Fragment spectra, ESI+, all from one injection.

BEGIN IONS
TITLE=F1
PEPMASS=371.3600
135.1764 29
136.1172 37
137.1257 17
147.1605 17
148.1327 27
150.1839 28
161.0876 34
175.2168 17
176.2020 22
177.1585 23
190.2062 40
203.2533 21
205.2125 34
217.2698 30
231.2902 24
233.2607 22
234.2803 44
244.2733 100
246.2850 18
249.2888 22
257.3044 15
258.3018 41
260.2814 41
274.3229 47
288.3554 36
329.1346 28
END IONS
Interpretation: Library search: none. No confident formula. Low-mass fragments fit 148.1327 C7H18NO2+, 147.1605 C6H19N4+. Eluted at 72.7 min.

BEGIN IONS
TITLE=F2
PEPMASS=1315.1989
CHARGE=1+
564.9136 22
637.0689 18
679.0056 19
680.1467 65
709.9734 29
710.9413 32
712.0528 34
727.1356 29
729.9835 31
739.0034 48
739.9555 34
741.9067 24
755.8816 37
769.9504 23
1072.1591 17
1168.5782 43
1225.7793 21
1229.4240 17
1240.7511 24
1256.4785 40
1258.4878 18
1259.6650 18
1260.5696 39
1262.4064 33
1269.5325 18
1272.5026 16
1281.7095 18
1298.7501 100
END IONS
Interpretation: Ion formula probably C90H156NO4+. This ion alone may not settle the call. Much of the strong signal is not assigned to this ion. Eluted at 72.7 min.

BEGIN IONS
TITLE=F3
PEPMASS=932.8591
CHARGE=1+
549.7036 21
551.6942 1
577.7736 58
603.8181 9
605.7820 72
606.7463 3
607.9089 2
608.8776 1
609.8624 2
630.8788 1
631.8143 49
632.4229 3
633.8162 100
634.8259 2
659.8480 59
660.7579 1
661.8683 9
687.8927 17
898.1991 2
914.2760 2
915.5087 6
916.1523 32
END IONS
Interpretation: Ion formula probably C59H114NO6+. A better scan would help confirm this. Eluted at 72.7 min.

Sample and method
Organism: Homo sapiens
Acquired on: LTQ Orbitrap Velos
Treatment: icMERS-CoV infection
Material: primary human airway epithelial cells
Method: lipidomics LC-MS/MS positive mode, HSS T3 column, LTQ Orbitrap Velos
Time: 24 h
Project: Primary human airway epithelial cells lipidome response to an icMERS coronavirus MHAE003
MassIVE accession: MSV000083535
